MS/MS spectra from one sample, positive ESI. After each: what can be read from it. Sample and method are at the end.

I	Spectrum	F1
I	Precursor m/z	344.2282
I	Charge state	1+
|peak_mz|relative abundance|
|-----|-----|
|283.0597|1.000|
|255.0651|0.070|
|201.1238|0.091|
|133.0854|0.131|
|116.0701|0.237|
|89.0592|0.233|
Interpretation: The ion is C14H34NO8+. Much of the strong signal is not assigned to this ion. Elutes at 6.7 min.

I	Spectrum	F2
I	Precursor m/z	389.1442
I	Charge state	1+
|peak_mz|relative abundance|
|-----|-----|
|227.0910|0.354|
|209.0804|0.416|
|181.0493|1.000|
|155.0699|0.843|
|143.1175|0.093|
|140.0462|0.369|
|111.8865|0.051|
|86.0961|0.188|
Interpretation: Losses from the precursor: C6H10O5 to 227.0910, C6H12O6 to 209.0804. By mass alone: 155.0699 C8H11O3+, 143.1175 C7H15N2O+, 86.0961 C5H12N+. Often a marker: 86.0961 (leucine or isoleucine immonium); isomers are possible. Elutes at 7.0 min.

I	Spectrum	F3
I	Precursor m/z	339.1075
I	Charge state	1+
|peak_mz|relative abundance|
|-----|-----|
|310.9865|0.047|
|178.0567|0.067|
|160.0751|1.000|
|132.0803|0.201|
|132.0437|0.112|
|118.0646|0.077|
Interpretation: The ion is C16H19O8+. A better scan would help confirm this. Much of the strong signal is not assigned to this ion. Elutes at 6.4 min.

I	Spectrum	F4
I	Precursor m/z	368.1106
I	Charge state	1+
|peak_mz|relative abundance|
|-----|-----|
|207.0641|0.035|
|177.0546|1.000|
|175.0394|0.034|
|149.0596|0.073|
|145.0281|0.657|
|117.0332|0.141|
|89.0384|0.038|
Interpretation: Tentative formulas, best first: C18H19NNaO6+ (94% of fragment height); C13H23NO9P+ (94% of fragment height); C15H23KNO7+ (94% of fragment height). If right, neutral C18H19NO6, [M+Na]+. If C18H19NNaO6+: assigned ions: 177.0546 C10H9O3+, 149.0596 C9H9O2+, 145.0281 C9H5O2+, 117.0332 C8H5O+. Elutes at 7.3 min.

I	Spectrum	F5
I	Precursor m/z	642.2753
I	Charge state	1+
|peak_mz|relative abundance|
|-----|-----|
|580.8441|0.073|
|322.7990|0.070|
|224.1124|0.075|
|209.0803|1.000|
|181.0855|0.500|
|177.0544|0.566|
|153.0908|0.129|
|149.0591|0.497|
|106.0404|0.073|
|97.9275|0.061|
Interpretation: Likely formula C30H40O14 ([M+NH4]+, ion C30H44NO14+). Confidence 0.89. Elutes at 7.1 min.
Peak formulas, by exact mass: 224.1124: C8H18NO6+ | 209.0803: C11H13O4+ | 181.0855: C10H13O3+ | 177.0544: C10H9O3+ | 153.0908: C9H13O2+ | 149.0591: C9H9O2+

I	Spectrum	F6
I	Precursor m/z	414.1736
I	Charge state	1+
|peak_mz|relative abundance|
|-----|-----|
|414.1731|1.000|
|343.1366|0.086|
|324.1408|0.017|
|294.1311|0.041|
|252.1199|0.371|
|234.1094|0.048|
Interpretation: Likely formula C17H29NO9 ([M+Na]+, ion C17H29NNaO9+). Confidence 0.79. Elutes at 6.6 min.
Peak formulas, by exact mass: 414.1731: precursor | 343.1366: C16H23O8+ | 324.1408: C14H23NNaO6+ | 294.1311: C13H21NNaO5+ | 252.1199: C11H19NNaO4+ | 234.1094: C11H17NNaO3+

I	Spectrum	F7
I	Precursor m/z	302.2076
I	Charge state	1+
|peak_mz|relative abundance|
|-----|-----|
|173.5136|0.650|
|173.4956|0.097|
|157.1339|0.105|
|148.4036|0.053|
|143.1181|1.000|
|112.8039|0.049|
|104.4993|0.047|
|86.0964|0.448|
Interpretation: Likely formula C14H27N3O4 ([M+H]+, ion C14H28N3O4+). Confidence 0.84. Elutes at 7.4 min.
Structure candidates for C14H27N3O4 [M+H]+, most likely first: Gly-Ile-Ile, CCC(C)C(NC(=O)C(NC(=O)CN)C(C)CC)C(=O)O 28% | Gly-Ile-Leu, CCC(C)C(NC(=O)CN)C(=O)NC(CC(C)C)C(=O)O 10% | Gly-Leu-Ile, CCC(C)C(NC(=O)C(CC(C)C)NC(=O)CN)C(=O)O 9% | CC(C)CC(N)C(=O)NCC(=O)NC(CC(C)C)C(=O)O 7% | Gly-Leu-Leu, CC(C)CC(NC(=O)C(CC(C)C)NC(=O)CN)C(=O)O 4% | other 42%
Peak formulas, by exact mass: 157.1339: C8H17N2O+ | 143.1181: C7H15N2O+ | 86.0964: C5H12N+

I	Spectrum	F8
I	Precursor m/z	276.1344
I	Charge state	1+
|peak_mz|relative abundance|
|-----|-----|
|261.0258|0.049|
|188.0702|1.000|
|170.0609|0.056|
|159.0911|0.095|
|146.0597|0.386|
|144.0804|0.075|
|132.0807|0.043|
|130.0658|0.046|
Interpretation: Likely Alanyl-tryptophan, CC(N)C(=O)NC(Cc1c[nH]c2ccccc12)C(=O)O or a close isomer (C14H17N3O3, [M+H]+). Confidence 0.71. Elutes at 7.3 min.
Structure candidates for C14H17N3O3 [M+H]+, most likely first: Alanyl-tryptophan, CC(N)C(=O)NC(Cc1c[nH]c2ccccc12)C(=O)O 71% | other 29%
Peak formulas, by exact mass: 188.0702: C11H10NO2+ | 159.0911: C10H11N2+ | 146.0597: C9H8NO+ | 144.0804: C10H10N+ | 132.0807: C9H10N+

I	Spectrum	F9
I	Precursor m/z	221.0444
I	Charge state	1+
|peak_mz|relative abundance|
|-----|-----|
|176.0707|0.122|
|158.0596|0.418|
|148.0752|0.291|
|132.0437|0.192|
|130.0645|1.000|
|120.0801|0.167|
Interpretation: Unknown. Elutes at 7.1 min.

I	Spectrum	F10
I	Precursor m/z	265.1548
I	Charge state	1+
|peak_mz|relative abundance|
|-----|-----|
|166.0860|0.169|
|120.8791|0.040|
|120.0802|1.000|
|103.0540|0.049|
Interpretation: Likely formula C14H20N2O3 ([M+H]+, ion C14H21N2O3+). Confidence 0.90. Elutes at 7.3 min.
Structure candidates for C14H20N2O3 [M+H]+, most likely first: Phenylalanylvaline, CC(C)C(NC(=O)C(N)Cc1ccccc1)C(=O)O 6% | Valylphenylalanine, CC(C)C(N)C(=O)NC(Cc1ccccc1)C(=O)O 4% | other 90%
Peak formulas, by exact mass: 166.0860: C9H12NO2+ | 120.0802: C8H10N+ | 103.0540: C8H7+

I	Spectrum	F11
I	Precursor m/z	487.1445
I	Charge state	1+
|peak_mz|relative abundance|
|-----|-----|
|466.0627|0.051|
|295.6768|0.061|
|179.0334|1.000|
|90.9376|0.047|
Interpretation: Ion formula probably C21H27O13+. Confidence 0.61. Elutes at 6.7 min.
Structure candidates for C21H26O13 [M+H]+, most likely first: 5,7-dihydroxychromone-7-O-rutinoside, CC1OC(OCC2OC(Oc3cc(O)c4c(=O)ccoc4c3)C(O)C(O)C2O)C(O)C(O)C1O 26% | other 74%
Peak formulas, by exact mass: 179.0334: C9H7O4+

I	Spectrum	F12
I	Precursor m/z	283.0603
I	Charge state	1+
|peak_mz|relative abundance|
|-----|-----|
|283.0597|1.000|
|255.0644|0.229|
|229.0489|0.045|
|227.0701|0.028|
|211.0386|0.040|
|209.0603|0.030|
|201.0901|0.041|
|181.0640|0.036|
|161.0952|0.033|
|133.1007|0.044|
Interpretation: Ion formula probably C16H11O5+. Confidence 0.82. Elutes at 6.7 min.
Peak formulas, by exact mass: 283.0597: precursor | 255.0644: C15H11O4+ | 229.0489: C13H9O4+ | 227.0701: C14H11O3+ | 211.0386: C13H7O3+ | 181.0640: C13H9O+

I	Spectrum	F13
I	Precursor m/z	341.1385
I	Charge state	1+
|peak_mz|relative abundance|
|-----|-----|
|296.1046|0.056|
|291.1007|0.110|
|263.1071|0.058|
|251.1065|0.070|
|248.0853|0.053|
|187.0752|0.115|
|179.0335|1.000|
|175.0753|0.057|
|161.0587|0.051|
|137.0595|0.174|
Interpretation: Likely formula C20H20O5 ([M+H]+, ion C20H21O5+). Confidence 0.73. Elutes at 7.0 min.
Peak formulas, by exact mass: 291.1007: C19H15O3+ | 251.1065: C17H15O2+ | 187.0752: C12H11O2+ | 179.0335: C9H7O4+ | 175.0753: C11H11O2+ | 161.0587: C10H9O2+ | 137.0595: C8H9O2+

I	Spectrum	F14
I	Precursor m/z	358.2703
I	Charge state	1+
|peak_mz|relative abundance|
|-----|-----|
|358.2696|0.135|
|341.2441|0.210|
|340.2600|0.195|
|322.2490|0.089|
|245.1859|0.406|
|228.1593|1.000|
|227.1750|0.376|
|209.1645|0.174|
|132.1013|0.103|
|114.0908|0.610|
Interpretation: Likely 6-[6-(6-aminohexanoylamino)hexanoylamino]hexanoic acid, NCCCCCC(=O)NCCCCCC(=O)NCCCCCC(=O)O (C18H35N3O4, [M+H]+). Confidence 0.71. Elutes at 6.7 min.
Structure candidates for C18H35N3O4 [M+H]+, most likely first: 6-[6-(6-aminohexanoylamino)hexanoylamino]hexanoic acid, NCCCCCC(=O)NCCCCCC(=O)NCCCCCC(=O)O 71% | other 29%
Peak formulas, by exact mass: 358.2696: precursor | 245.1859: C12H25N2O3+ from *NCCCCCC(=O)NCCCCCC(=O)O | 228.1593: C12H22NO3+ from *CCCCCC(=O)NCCCCCC(=O)O | 227.1750: C12H23N2O2+ from *C(=O)CCCCCNC(=O)CCCCCN | 209.1645: C12H21N2O+ | 132.1013: C6H14NO2+ from *NCCCCCC(=O)O | 114.0908: C6H12NO+ from *C(=O)CCCCCN

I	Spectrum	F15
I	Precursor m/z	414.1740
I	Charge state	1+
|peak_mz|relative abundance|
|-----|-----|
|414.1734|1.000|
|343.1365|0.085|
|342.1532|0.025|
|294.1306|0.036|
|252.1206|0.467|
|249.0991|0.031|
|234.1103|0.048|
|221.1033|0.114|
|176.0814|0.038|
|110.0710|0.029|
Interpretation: Likely formula C17H29NO9 ([M+Na]+, ion C17H29NNaO9+). Confidence 0.78. Elutes at 7.1 min.
Peak formulas, by exact mass: 414.1734: precursor | 343.1365: C16H23O8+ | 342.1532: C16H24NO7+ | 294.1306: C13H21NNaO5+ | 252.1206: C11H19NNaO4+ | 221.1033: C12H15NO3+•

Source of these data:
Source: Sorghum bicolor
Mass spectrometer: Orbitrap Fusion
This injection: material: root; strain: accession PI29; method: HSS T3 reversed-phase LC, positive ESI, Orbitrap Fusion
Data set: Sorghum Root Metabolomics
